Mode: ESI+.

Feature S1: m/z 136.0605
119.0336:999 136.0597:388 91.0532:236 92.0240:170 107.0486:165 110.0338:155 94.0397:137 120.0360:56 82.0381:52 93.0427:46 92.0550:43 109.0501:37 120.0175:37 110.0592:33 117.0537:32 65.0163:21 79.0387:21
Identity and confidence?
Tentative composition C5H6N5+. Class: Imidazopyrimidines. This scan alone may not settle the call. Retention 0.3 min.

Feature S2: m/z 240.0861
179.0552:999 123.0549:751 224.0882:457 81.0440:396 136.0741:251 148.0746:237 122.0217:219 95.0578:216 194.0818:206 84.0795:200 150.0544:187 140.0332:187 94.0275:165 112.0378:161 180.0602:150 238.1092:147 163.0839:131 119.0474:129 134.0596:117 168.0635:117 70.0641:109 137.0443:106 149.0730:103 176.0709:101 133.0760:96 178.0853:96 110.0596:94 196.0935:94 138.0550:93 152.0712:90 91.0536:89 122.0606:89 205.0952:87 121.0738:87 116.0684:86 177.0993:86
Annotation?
Ion formula C11H14NO5+; adduct and structure open. This scan alone may not settle the call. Retention 0.4 min.

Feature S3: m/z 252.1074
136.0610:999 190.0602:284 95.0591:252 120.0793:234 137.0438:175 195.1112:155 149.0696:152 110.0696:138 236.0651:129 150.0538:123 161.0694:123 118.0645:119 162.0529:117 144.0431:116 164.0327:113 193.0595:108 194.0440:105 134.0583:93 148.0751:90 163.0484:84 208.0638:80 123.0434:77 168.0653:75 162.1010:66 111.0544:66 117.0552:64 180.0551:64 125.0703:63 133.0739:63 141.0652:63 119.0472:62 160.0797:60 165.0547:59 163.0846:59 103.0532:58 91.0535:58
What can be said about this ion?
Fragments: 190.0602 C9H8N3O2+, 136.0610 C5H6N5+. Tentative composition C10H14N5O3+. Retention 0.4 min.

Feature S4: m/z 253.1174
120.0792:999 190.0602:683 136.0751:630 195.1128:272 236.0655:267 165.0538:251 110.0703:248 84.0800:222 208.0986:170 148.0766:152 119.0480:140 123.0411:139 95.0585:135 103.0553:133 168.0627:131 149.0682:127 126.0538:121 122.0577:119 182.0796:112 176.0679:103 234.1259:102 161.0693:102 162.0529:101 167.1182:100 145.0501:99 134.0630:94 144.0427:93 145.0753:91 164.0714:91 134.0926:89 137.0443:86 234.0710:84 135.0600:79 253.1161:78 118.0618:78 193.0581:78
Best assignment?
Fragments: 165.0538 C9H9O3+, 136.0751 C8H10NO+, 120.0792 C8H10N+. Tentative composition C12H17N2O4+. Retention 0.4 min.
Ranked candidates for C12H16N2O4 [M+H]+: CC(N)C(=O)NC(Cc1ccc(O)cc1)C(=O)O: 8%; H-Beta-Ala-Tyr-OH, NCCC(=O)NC(Cc1ccc(O)cc1)C(=O)O: 3%; something else: 89%

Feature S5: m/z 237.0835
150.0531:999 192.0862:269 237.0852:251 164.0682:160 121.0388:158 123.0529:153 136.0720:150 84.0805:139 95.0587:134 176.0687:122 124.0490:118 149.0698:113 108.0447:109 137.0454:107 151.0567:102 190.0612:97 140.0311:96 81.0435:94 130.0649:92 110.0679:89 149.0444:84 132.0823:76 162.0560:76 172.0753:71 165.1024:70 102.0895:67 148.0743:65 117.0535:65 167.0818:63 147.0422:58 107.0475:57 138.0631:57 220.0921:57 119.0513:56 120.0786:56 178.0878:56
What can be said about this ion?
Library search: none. Formula candidates: C9H12F3N2O2+ (score 0.11, explains 55%). Small ions: 117.0535 C5H9O3+, 84.0805 C5H10N+, 81.0435 C4H5N2+. Retention 0.4 min.

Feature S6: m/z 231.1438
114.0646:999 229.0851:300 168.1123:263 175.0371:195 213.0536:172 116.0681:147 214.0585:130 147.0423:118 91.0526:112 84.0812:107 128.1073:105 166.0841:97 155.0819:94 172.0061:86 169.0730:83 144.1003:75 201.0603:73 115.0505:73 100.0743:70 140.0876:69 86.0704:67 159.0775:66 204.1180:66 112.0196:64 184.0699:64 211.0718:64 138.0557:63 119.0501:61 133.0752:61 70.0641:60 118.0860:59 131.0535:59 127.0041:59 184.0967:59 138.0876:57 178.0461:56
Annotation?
Fragments: 168.1123 C8H14N3O+, 144.1003 C7H14NO2+, 114.0646 C4H8N3O+, 100.0743 C5H10NO+, 91.0526 C7H7+, 86.0704 C3H8N3+. Tentative composition C9H19N4O3+. Retention 0.5 min.

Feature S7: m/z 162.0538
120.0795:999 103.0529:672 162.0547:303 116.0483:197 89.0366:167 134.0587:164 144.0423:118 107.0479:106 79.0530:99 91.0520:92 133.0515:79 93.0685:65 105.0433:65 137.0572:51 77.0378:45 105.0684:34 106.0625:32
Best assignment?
Fragment formulas: 144.0423 C9H6NO+, 134.0587 C8H8NO+, 116.0483 C8H6N+, 107.0479 C7H7O+, 103.0529 C8H7+, 79.0530 C6H7+. C9H8NO2+; most likely C9H7NO2 as [M+H]+. No structure assigned. Retention 0.5 min.
Ranked candidates for C9H7NO2 [M+H]+: 2,8-Quinolinediol, O=c1ccc2cccc(O)c2[nH]1: 7%; Jineol, Oc1cnc2c(O)cccc2c1: 7%; something else: 86%

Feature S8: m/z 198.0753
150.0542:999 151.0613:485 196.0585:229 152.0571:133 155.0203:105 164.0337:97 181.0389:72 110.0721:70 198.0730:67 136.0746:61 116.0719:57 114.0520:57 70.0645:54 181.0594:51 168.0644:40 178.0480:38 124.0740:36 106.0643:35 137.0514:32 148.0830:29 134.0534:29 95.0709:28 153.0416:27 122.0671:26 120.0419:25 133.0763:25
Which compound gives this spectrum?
C9H12NO4+; most likely C9H11NO4 as [M+H]+. No structure assigned. Retention 0.5 min.

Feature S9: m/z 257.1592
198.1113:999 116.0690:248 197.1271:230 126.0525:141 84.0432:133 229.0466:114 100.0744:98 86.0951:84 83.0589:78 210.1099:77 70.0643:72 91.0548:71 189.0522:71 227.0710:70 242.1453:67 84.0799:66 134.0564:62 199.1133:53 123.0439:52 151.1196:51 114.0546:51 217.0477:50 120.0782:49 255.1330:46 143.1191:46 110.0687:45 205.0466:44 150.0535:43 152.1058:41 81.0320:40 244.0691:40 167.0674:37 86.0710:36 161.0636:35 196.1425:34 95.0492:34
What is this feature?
Fragments: 198.1113 C10H16NO3+, 116.0690 C5H10NO2+. C11H21N4O3+; most likely C11H20N4O3 as [M+H]+. No structure assigned. Retention 0.6 min.
Ranked candidates for C11H20N4O3 [M+H]+: NC(N)=NCCCCC(=O)N1CCCC1C(=O)O (in silico): 17%; something else: 83%

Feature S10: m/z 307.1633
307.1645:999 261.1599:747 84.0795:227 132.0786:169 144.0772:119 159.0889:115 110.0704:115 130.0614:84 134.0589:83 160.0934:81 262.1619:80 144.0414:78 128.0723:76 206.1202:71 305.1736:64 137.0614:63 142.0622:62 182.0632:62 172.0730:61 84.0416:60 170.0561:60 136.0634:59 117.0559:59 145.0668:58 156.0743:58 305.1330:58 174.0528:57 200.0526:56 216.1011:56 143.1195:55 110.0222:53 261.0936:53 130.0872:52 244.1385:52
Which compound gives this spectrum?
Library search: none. Formula: undetermined. Small ions: 110.0222 C5H4NO2+, 84.0795 C5H10N+. Retention 0.7 min.

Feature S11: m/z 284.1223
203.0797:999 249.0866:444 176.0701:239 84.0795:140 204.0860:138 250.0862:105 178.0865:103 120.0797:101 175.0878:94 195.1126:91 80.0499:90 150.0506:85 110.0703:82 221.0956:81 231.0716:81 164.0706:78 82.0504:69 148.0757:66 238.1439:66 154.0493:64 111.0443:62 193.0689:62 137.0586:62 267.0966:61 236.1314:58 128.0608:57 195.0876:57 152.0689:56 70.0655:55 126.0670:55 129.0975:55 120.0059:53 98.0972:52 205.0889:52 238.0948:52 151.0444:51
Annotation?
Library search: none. Formula: undetermined. Small ions: 154.0493 C7H8NO3+, 120.0797 C8H10N+, 84.0795 C5H10N+, 70.0655 C4H8N+. Retention 0.7 min.

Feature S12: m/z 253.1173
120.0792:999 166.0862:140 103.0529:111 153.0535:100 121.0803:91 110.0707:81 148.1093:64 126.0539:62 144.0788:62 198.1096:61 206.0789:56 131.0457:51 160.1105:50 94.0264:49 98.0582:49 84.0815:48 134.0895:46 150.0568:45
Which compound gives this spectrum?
Peaks explained: 153.0535 C8H9O3+, 120.0792 C8H10N+, 103.0529 C8H7+. Tentatively Ser-phe, NC(CO)C(=O)NC(Cc1ccccc1)C(=O)O or a related isomer (C12H16N2O4, [M+H]+). Class: Carboxylic acids and derivatives. Retention 0.8 min.
Ranked candidates for C12H16N2O4 [M+H]+: Ser-phe, NC(CO)C(=O)NC(Cc1ccccc1)C(=O)O: 65%; something else: 35%

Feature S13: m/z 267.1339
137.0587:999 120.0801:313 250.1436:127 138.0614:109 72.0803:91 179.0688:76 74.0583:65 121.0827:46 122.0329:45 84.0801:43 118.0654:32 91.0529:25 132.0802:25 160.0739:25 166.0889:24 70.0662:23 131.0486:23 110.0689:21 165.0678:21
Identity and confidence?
Tentative composition C13H19N2O4+. Class: Carboxylic acids and derivatives. This scan alone may not settle the call. Retention 0.9 min.

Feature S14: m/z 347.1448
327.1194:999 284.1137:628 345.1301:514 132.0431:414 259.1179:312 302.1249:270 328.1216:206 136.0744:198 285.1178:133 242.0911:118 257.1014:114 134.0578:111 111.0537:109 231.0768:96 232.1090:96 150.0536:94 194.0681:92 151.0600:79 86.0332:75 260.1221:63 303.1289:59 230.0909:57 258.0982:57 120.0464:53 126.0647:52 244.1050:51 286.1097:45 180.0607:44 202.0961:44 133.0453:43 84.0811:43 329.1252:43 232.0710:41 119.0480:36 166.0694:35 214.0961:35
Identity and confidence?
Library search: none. Formula: undetermined. Small ions: 126.0647 C5H8N3O+, 111.0537 C5H7N2O+. Retention 0.9 min.

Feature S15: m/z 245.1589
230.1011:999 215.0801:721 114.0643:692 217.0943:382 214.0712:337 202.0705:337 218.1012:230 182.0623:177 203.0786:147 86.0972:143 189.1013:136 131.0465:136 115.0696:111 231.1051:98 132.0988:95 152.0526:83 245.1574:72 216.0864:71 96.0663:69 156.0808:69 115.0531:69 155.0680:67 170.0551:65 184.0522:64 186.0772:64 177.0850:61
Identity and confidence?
Tentative composition C10H21N4O3+. This scan alone may not settle the call. Much of the strong signal is not assigned to this ion. Retention 1.0 min.

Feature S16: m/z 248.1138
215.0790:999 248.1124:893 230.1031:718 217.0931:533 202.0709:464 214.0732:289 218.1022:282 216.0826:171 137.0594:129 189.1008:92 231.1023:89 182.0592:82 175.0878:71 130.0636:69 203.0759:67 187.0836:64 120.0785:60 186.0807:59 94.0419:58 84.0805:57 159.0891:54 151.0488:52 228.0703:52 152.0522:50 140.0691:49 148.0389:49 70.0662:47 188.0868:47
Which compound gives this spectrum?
C11H14N5O2+; most likely C11H13N5O2 as [M+H]+. No structure assigned. This scan alone may not settle the call. Retention 1.0 min.
Ranked candidates for C11H13N5O2 [M+H]+: CC(CO)c1cn2c3nc[nH]c3c(=O)n(C)c2n1 (in silico): 12%; something else: 88%

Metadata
Sample origin: Mus musculus
Instrument: maXis
Run details: treatment: Salmonella infection; method: C18 reverse phase, positive ESI, Bruker maXis Impact; time: day 10; extract: 50% methanol; material: feces; sex: female; health: healthy
Data set: SEED - Mouse Fecal Samples
Accession: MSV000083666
